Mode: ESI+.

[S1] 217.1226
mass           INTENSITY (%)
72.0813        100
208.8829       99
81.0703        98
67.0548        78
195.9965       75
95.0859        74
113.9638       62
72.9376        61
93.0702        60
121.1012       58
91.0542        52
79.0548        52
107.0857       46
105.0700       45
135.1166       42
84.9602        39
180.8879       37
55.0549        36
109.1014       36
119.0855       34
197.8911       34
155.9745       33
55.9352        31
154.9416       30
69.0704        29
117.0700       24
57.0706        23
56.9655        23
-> Low-mass fragments fit 135.1166 C10H15+, 121.1012 C9H13+, 119.0855 C9H11+, 117.0700 C9H9+, 109.1014 C8H13+, 107.0857 C8H11+, 105.0700 C8H9+, 95.0859 C7H11+, 93.0702 C7H9+, 91.0542 C7H7+, 81.0703 C6H9+, 79.0548 C6H7+, 72.0813 C4H10N+, 69.0704 C5H9+, 67.0548 C5H7+, 57.0706 C4H9+, 55.0549 C4H7+. Often a marker: 91.0542 (benzyl or tropylium); isomers are possible. Formula: undetermined. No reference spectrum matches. Observed at 0.2 min.

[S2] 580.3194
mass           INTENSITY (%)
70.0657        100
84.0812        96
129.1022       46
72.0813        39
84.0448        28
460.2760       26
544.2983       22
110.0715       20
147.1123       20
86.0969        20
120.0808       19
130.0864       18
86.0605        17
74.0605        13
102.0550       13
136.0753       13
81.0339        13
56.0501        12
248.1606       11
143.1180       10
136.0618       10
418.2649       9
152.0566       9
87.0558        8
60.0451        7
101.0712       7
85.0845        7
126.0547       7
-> Precursor loses 2 H2O to 544.2983. Low-mass fragments fit 147.1123 C6H15N2O2+, 120.0808 C8H10N+, 102.0550 C4H8NO2+, 101.0712 C4H9N2O+, 87.0558 C3H7N2O+, 86.0969 C5H12N+, 86.0605 C4H8NO+, 84.0812 C5H10N+, 84.0448 C4H6NO+, 81.0339 C5H5O+, 74.0605 C3H8NO+, 72.0813 C4H10N+, 70.0657 C4H8N+, 60.0451 C2H6NO+, 56.0501 C3H6N+. Often a marker: 120.0808 (phenylalanine immonium), 86.0969 (leucine or isoleucine immonium), 84.0812 (lysine or pipecolate immonium); isomers are possible. Formula: undetermined. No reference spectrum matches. Observed at 0.6 min.

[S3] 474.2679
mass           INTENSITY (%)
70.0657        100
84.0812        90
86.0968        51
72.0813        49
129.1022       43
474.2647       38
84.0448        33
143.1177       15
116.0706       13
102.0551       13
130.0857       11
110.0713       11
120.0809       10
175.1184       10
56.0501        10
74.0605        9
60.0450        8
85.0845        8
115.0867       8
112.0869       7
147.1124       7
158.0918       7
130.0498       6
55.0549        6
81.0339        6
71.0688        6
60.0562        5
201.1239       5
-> Low-mass fragments fit 147.1124 C6H15N2O2+, 130.0498 C5H8NO3+, 120.0809 C8H10N+, 116.0706 C5H10NO2+, 115.0867 C5H11N2O+, 112.0869 C5H10N3+, 110.0713 C5H8N3+, 102.0551 C4H8NO2+, 86.0968 C5H12N+, 84.0812 C5H10N+, 84.0448 C4H6NO+, 81.0339 C5H5O+, 74.0605 C3H8NO+, 72.0813 C4H10N+, 70.0657 C4H8N+, 60.0450 C2H6NO+, 56.0501 C3H6N+, 55.0549 C4H7+. Often a marker: 86.0968 (leucine or isoleucine immonium), 84.0812 (lysine or pipecolate immonium), 84.0448 (glutamate or glutamine fragment); isomers are possible. Formula: undetermined. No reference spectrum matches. Observed at 0.6 min.

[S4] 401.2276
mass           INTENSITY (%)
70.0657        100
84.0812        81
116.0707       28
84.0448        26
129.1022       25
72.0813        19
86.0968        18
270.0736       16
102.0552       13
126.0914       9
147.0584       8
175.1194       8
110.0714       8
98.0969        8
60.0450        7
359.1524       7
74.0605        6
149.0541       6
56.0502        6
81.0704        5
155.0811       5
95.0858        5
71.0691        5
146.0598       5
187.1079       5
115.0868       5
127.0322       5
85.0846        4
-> Low-mass fragments fit 116.0707 C5H10NO2+, 102.0552 C4H8NO2+, 98.0969 C6H12N+, 86.0968 C5H12N+, 84.0812 C5H10N+, 84.0448 C4H6NO+, 81.0704 C6H9+, 74.0605 C3H8NO+, 72.0813 C4H10N+, 70.0657 C4H8N+, 60.0450 C2H6NO+, 56.0502 C3H6N+. Often a marker: 86.0968 (leucine or isoleucine immonium), 84.0812 (lysine or pipecolate immonium), 84.0448 (glutamate or glutamine fragment); isomers are possible. Ranked ion formulas (unconfirmed): C19H33N2O7+ (83% of fragment height). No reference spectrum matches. Observed at 0.8 min.

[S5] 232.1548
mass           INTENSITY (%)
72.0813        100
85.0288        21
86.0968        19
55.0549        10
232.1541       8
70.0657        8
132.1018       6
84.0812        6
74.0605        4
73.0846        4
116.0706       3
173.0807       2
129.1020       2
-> The ion is C11H22NO4+. This scan alone may not settle the call. Observed at 1.9 min.
Annotated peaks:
55.0549 C4H7+ (C7H15NO4 lost)
70.0657 C4H8N+ (C7H14O4 lost)
72.0813 C4H10N+ (C7H12O4 lost)
74.0605 C3H8NO+ (C8H14O3 lost)
84.0812 C5H10N+ (C6H12O4 lost)
85.0288 C4H5O2+ (C7H17NO2 lost)
86.0968 C5H12N+ (C6H10O4 lost)
132.1018 C6H14NO2+ (C5H8O2 lost)
232.1541 C11H22NO4+ (precursor)

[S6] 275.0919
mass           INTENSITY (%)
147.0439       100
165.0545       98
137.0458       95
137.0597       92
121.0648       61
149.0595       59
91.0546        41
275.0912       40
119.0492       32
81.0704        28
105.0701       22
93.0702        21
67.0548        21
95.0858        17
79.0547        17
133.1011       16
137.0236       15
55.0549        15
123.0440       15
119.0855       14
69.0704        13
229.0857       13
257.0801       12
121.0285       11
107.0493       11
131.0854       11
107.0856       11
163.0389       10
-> Ion C15H15O5+, likely [M+H]+ of C15H14O5; structure open. Observed at 2.6 min.
Annotated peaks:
55.0549 C4H7+
67.0548 C5H7+
69.0704 C5H9+
79.0547 C6H7+ (C9H8O5 lost)
81.0704 C6H9+ (C9H6O5 lost)
91.0546 C7H7+ (C8H8O5 lost)
93.0702 C7H9+ (C8H6O5 lost)
95.0858 C7H11+ (C8H4O5 lost)
105.0701 C8H9+ (C7H6O5 lost)
107.0493 C7H7O+ (C8H8O4 lost)
107.0856 C8H11+ (C7H4O5 lost)
119.0492 C8H7O+ (C7H8O4 lost)
119.0855 C9H11+ (C6H4O5 lost)
121.0285 C7H5O2+ (C8H10O3 lost)
121.0648 C8H9O+ (C7H6O4 lost)
123.0440 C7H7O2+ (C8H8O3 lost)
131.0854 C10H11+ (C5H4O5 lost)
137.0236 C7H5O3+ (C8H10O2 lost)
137.0597 C8H9O2+ (C7H6O3 lost)
147.0439 C9H7O2+ (C6H8O3 lost)
149.0595 C9H9O2+ (C6H6O3 lost)
163.0389 C9H7O3+ (C6H8O2 lost)
165.0545 C9H9O3+ (C6H6O2 lost)
229.0857 C14H13O3+ (CH2O2 lost)
257.0801 C15H13O4+ (H2O lost)
275.0912 C15H15O5+ (precursor)
Candidates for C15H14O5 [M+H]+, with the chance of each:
3'-Hydroxy-O-desmethylangolensin, CC(C(=O)c1ccc(O)c(O)c1O)c1ccc(O)cc1: 0.13
5'-Hydroxy-O-desmethylangolensin, CC(C(=O)c1cc(O)c(O)cc1O)c1ccc(O)cc1: 0.08
6'-Hydroxy-O-desmethylangolensin, CC(C(=O)c1c(O)cc(O)cc1O)c1ccc(O)cc1: 0.05
other: 0.74

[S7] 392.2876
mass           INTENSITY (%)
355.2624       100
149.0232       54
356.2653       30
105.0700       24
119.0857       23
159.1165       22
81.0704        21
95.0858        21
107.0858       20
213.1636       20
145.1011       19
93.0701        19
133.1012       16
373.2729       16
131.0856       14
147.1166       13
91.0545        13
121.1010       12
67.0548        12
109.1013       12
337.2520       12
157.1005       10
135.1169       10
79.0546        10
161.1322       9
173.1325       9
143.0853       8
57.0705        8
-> Ion C24H39O4+, likely [M+H]+ of C24H38O4; structure open. What was isolated is the M+1 isotope of that ion. Observed at 2.7 min.

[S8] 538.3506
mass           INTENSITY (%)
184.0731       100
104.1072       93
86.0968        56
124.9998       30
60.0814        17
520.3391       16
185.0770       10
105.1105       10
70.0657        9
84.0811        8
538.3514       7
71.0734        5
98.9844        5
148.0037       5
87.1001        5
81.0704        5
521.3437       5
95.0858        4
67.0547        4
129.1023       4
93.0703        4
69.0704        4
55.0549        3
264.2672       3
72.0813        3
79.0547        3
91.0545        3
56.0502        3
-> Likely the lipid LPC 18:1;O (C26H52NO8P, [M+H]+). Observed at 2.8 min.
Annotated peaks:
60.0814 C3H10N+
67.0547 C5H7+
70.0657 C4H8N+
81.0704 C6H9+
84.0811 C5H10N+
86.0968 C5H12N+
93.0703 C7H9+
95.0858 C7H11+
98.9844 H4O4P+
104.1072 C5H14NO+
124.9998 C2H6O4P+
184.0731 C5H15NO4P+
520.3391 C26H51NO7P+ (H2O lost)
538.3514 C26H53NO8P+ (precursor)

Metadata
Organism or sample type: Mus musculus
Instrument: Q Exactive Plus
Study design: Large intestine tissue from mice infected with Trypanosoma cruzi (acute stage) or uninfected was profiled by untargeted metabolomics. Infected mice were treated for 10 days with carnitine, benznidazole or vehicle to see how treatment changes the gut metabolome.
Sample metadata: treatment: carnitine; health: acute Chagas disease (T. cruzi infected); material: large intestine tissue; intestine segment position: A; time: 10 days of treatment
Project: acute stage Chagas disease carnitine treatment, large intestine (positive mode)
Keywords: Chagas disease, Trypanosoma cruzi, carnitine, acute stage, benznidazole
